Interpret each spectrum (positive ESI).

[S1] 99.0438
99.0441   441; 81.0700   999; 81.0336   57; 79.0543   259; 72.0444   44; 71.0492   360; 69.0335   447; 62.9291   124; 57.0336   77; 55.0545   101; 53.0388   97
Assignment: Ion formula C5H7O2+; adduct and structure open. The spectrum may be mixed. Elutes at 5 s. Collision energy 60.

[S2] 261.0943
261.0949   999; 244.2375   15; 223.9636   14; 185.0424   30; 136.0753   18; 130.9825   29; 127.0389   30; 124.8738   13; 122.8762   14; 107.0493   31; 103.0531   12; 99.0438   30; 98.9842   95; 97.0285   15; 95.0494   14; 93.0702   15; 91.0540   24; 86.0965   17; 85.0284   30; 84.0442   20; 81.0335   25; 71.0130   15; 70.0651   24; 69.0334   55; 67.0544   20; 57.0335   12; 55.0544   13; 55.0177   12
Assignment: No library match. Formula: undetermined. Fragments with one fitting formula: 107.0493 C7H7O+, 99.0438 C5H7O2+, 97.0285 C5H5O2+, 95.0494 C6H7O+, 93.0702 C7H9+, 91.0540 C7H7+, 86.0965 C5H12N+, 85.0284 C4H5O2+, 84.0442 C4H6NO+, 81.0335 C5H5O+, 71.0130 C3H3O2+, 70.0651 C4H8N+, 69.0334 C4H5O+, 67.0544 C5H7+, 57.0335 C3H5O+, 55.0544 C4H7+, 55.0177 C3H3O+. Possible markers: 91.0540 (benzyl or tropylium), 86.0965 (leucine or isoleucine immonium), 84.0442 (glutamate or glutamine fragment). Elutes at 47 s. Collision energy 60.

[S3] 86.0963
86.0965   999 (precursor); 69.0699   916 (C5H9+ (loss of NH3)); 69.0335   82; 58.0653   106 (C3H8N+ (loss of C2H4)); 58.0370   130; 57.0575   356; 56.0497   179 (C3H6N+ (loss of C2H6)); 56.0214   74
Assignment: C5H12N+; most likely C5H11N as [M+H]+. No structure assigned. Elutes at 58 s. Collision energy 60.
Chance of each structure for C5H11N [M+H]+: pentan-2-imine, CCCC(C)=N, p=0.06; Piperidine, C1CCNCC1, p=0.04; other, p=0.90

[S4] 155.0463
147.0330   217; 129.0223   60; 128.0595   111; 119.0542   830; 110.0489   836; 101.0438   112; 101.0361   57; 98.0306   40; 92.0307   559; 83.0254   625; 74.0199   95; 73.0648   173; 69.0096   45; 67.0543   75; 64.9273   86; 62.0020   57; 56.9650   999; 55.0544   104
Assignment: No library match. Formula: undetermined. Fragments with one fitting formula: 73.0648 C4H9O+, 67.0543 C5H7+, 55.0544 C4H7+. The spectrum may be mixed. Elutes at 64 s. Collision energy 60.

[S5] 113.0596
113.0597   548 (precursor); 98.9503   56; 97.0077   41; 96.0082   155; 95.0857   119; 95.0492   240 (C6H7O+ (loss of H2O)); 95.0129   602; 85.0648   224 (C5H9O+ (loss of CO)); 85.0395   41; 85.0285   206 (C4H5O2+ (loss of C2H4)); 81.0335   128 (C5H5O+ (loss of CH4O)); 80.9400   62; 71.0493   310 (C4H7O+ (loss of C2H2O)); 70.0288   249; 69.0448   70; 69.0336   127 (C4H5O+ (loss of C2H4O)); 68.0495   77; 68.0131   53; 67.0542   643 (C5H7+ (loss of CH2O2)); 67.0290   86; 67.0179   414 (C4H3O+ (loss of C2H6O)); 65.0386   76 (C5H5+ (loss of CH4O2)); 62.9292   999; 57.0700   54 (C4H9+ (loss of C2O2)); 57.0337   229 (C3H5O+ (loss of C3H4O)); 55.0543   56 (C4H7+ (loss of C2H2O2)); 55.0180   96 (C3H3O+ (loss of C3H6O)); 53.0388   57 (C4H5+ (loss of C2H4O2)); 53.0024   78 (C3HO+ (loss of C3H8O))
Assignment: C6H9O2+; most likely C6H8O2 as [M+H]+. No structure assigned. The spectrum may be mixed. Elutes at 136 s. Collision energy 60.

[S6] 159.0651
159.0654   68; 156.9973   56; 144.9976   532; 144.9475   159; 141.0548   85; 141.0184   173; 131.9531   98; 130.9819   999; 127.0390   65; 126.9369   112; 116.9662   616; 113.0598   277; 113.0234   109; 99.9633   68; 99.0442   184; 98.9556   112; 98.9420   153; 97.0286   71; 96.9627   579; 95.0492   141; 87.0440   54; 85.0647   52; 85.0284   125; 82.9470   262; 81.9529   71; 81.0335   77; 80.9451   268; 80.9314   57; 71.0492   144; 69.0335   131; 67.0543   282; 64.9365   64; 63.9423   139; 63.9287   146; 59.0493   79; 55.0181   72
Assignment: Ion formula probably C7H11O4+. Much of the strong signal is not assigned to this ion. The spectrum may be mixed. Elutes at 167 s. Collision energy 60.

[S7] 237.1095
237.1095   999 (precursor); 179.0679   446 (C8H12NaO3+ (loss of C3H6O)); 144.8705   100; 97.0652   112 (C6H9O+ (loss of C5H9NaO3)); 95.0856   149 (C7H11+ (loss of C4H7NaO4)); 95.0495   189 (C6H7O+ (loss of C5H11NaO3)); 93.0697   195 (C7H9+ (loss of C4H9NaO4)); 91.0582   157; 87.0436   92 (C4H7O2+ (loss of C7H11NaO2)); 81.0698   264 (C6H9+ (loss of C5H9NaO4)); 79.0543   148 (C6H7+ (loss of C5H11NaO4)); 73.0469   223; 72.0166   73; 69.0701   182 (C5H9+ (loss of C6H9NaO4)); 67.0542   213 (C5H7+ (loss of C6H11NaO4)); 57.0700   93 (C4H9+ (loss of C7H9NaO4)); 56.9649   188; 55.0544   192 (C4H7+ (loss of C7H11NaO4)); 55.0021   66
Assignment: C11H18NaO4+; most likely C11H18O4 as [M+Na]+. No structure assigned. A better scan would help confirm this. Elutes at 248 s. Collision energy 60.

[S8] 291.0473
207.0663   76 (C11H11O4+ (loss of CHNaO3)); 185.0210   424 (C9H6NaO3+ (loss of C3H6O4)); 179.0708   58 (C10H11O3+ (loss of C2HNaO4)); 165.0551   123 (C9H9O3+ (loss of C3H3NaO4)); 163.0390   867 (C9H7O3+ (loss of C3H5NaO4)); 161.0599   508 (C10H9O2+ (loss of C2H3NaO5)); 147.0440   234 (C9H7O2+ (loss of C3H5NaO5)); 145.0287   153 (C9H5O2+ (loss of C3H7NaO5)); 139.0391   999 (C7H7O3+ (loss of C5H5NaO4)); 135.0441   372 (C8H7O2+ (loss of C4H5NaO5)); 133.0648   199 (C9H9O+ (loss of C3H3NaO6)); 129.0159   477 (C3H6NaO4+ (loss of C9H6O3)); 126.9545   56; 123.0442   957 (C7H7O2+ (loss of C5H5NaO5)); 119.0495   148 (C8H7O+ (loss of C4H5NaO6)); 118.0415   56; 117.0335   334 (C8H5O+ (loss of C4H7NaO6)); 115.0545   87 (C9H7+ (loss of C3H5NaO7)); 111.0442   84 (C6H7O2+ (loss of C6H5NaO5)); 107.0494   76 (C7H7O+ (loss of C5H5NaO6)); 105.0700   54 (C8H9+ (loss of C4H3NaO7)); 105.0450   107; 103.0546   55 (C8H7+ (loss of C4H5NaO7)); 95.0491   185 (C6H7O+ (loss of C6H5NaO6)); 93.0334   53 (C6H5O+ (loss of C6H7NaO6)); 91.0545   181 (C7H7+ (loss of C5H5NaO7)); 89.0386   607 (C7H5+); 85.0285   69 (C4H5O2+); 83.0493   61 (C5H7O+); 79.0544   158 (C6H7+); 77.0386   59 (C6H5+); 69.0335   75 (C4H5O+); 68.9971   60 (C3HO2+); 67.0542   94 (C5H7+); 65.0385   79 (C5H5+); 55.0180   62 (C3H3O+)
Assignment: Ion formula probably C12H12NaO7+. Elutes at 253 s. Collision energy 60.

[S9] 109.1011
109.1013   493 (precursor); 95.0493   41; 94.0415   81; 81.0700   470 (C6H9+ (loss of C2H4)); 81.0336   999; 79.0542   260 (C6H7+ (loss of C2H6)); 69.0699   51 (C5H9+ (loss of C3H4)); 67.0543   999 (C5H7+ (loss of C3H6)); 65.0386   79 (C5H5+ (loss of C3H8)); 55.0544   64 (C4H7+ (loss of C4H6)); 55.0181   117; 53.0389   380 (C4H5+ (loss of C4H8))
Assignment: Ion formula C8H13+; adduct and structure open. The spectrum may be mixed. Elutes at 267 s. Collision energy 60.

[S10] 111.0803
111.0805   999 (precursor); 105.0447   112; 97.0077   205; 96.0205   219; 95.0493   148 (C6H7O+ (loss of CH4)); 95.0128   370; 94.0289   116; 93.0699   359 (C7H9+ (loss of H2O)); 93.0451   26; 93.0335   97; 91.0543   196; 83.0858   127 (C6H11+ (loss of CO)); 83.0492   517 (C5H7O+ (loss of C2H4)); 81.0698   52 (C6H9+ (loss of CH2O)); 81.0334   75 (C5H5O+ (loss of C2H6)); 78.9973   32; 70.0287   53; 69.0699   273 (C5H9+ (loss of C2H2O)); 69.0336   174 (C4H5O+ (loss of C3H6)); 68.0494   61; 68.0257   192; 67.0542   86 (C5H7+ (loss of C2H4O)); 65.0387   160 (C5H5+ (loss of C2H6O)); 55.0544   634 (C4H7+ (loss of C3H4O)); 55.0180   147 (C3H3O+ (loss of C4H8)); 53.0387   88 (C4H5+ (loss of C3H6O))
Assignment: C7H11O+; most likely C7H10O as [M+H]+. No structure assigned. The spectrum may be mixed. Elutes at 294 s. Collision energy 60.
Chance of each structure for C7H10O [M+H]+: 3-cyclohexene-1-carboxaldehyde, O=CC1CC=CCC1, p=0.13; 6-methylidenecyclohex-2-en-1-ol, C=C1CCC=CC1O, p=0.06; other, p=0.81

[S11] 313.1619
313.1625   194 (precursor); 269.0904   60; 255.1213   49 (C11H20NaO5+ (loss of C3H6O)); 183.0630   289 (C7H12NaO4+ (loss of C7H14O2)); 181.0839   999 (C8H14NaO3+ (loss of C6H12O3)); 138.0654   95; 137.0585   43; 123.0417   307 (C5H8NaO2+ (loss of C9H18O4)); 95.0467   79 (C4H8NaO+); 80.0233   65
Assignment: C14H26NaO6+; most likely C14H26O6 as [M+Na]+. No structure assigned. Elutes at 303 s. Collision energy 60.

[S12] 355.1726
355.1732   999 (precursor); 209.0789   8 (C9H14NaO4+ (loss of C7H14O3)); 203.0525   9 (C6H12NaO6+ (loss of C10H16O)); 201.0383   6; 183.0626   10 (C7H12NaO4+ (loss of C9H16O3))
Assignment: Ion formula probably C16H28NaO7+. Elutes at 334 s. Collision energy 60.

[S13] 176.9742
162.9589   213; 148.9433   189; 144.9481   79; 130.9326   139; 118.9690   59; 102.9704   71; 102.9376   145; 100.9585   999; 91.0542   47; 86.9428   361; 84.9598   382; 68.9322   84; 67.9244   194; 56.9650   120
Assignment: Likely inorganic or metal-containing ion. Elutes at 337 s. Collision energy 60.

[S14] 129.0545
129.0540   241 (precursor); 114.9643   205; 111.0443   274 (C6H7O2+ (loss of H2O)); 101.0598   64 (C5H9O2+ (loss of CO)); 99.0441   117 (C5H7O2+ (loss of CH2O)); 97.0647   57; 97.0285   156 (C5H5O2+ (loss of CH4O)); 85.0284   559 (C4H5O2+ (loss of C2H4O)); 84.0444   416; 83.0855   160; 83.0492   814 (C5H7O+ (loss of CH2O2)); 81.0334   87 (C5H5O+ (loss of CH4O2)); 73.0650   45 (C4H9O+ (loss of C2O2)); 73.0285   61 (C3H5O2+ (loss of C3H4O)); 71.0494   134 (C4H7O+ (loss of C2H2O2)); 71.0128   57 (C3H3O2+ (loss of C3H6O)); 69.0699   687; 69.0335   853 (C4H5O+ (loss of C2H4O2)); 68.0257   58; 67.0543   57 (C5H7+ (loss of CH2O3)); 65.0385   78 (C5H5+ (loss of CH2O2 + H2O)); 64.9273   999; 61.0284   86 (C2H5O2+ (loss of C4H4O)); 59.0493   113 (C3H7O+ (loss of C3H2O2)); 57.0337   306 (C3H5O+ (loss of C3H4O2)); 55.9345   50; 55.0544   599 (C4H7+ (loss of C2H2O3)); 55.0181   388 (C3H3O+ (loss of C3H6O2)); 53.0388   89 (C4H5+ (loss of C2H4O3))
Assignment: Ion formula C6H9O3+; adduct and structure open. The spectrum may be mixed. Elutes at 341 s. Collision energy 60.
Chance of each structure: Isosorbide, OC1COC2C(O)COC12 as [M+H-H2O]+, p=0.08; 2-ethynyloxolane-3,4-diol, C#CC1OCC(O)C1O as [M+H]+, p=0.07; 2,3,3a,6a-tetrahydrofuro[3,2-b]furan-3-ol, OC1COC2C=COC12 as [M+H]+, p=0.07; other, p=0.78

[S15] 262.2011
167.1074   828 (C10H15O2+ (loss of C3H13NO2)); 139.1119   568 (C9H15O+ (loss of C4H13NO3)); 129.0664   430; 121.1012   671 (C9H13+ (loss of C4H15NO4)); 107.0854   999 (C8H11+ (loss of C5H17NO4)); 103.0539   462 (C8H7+ (loss of C5H21NO4)); 73.0864   404; 56.0857   393; 55.9345   607
Assignment: Ion formula probably C13H28NO4+. Elutes at 348 s. Collision energy 60.

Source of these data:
MS platform: Thermo Q Exactive Orbitrap
Preparation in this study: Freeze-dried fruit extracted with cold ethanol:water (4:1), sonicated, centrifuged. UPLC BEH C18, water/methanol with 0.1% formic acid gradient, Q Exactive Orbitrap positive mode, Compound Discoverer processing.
Method: positive mode, data-dependent top5 MS2
Run type: pooled QC
Sample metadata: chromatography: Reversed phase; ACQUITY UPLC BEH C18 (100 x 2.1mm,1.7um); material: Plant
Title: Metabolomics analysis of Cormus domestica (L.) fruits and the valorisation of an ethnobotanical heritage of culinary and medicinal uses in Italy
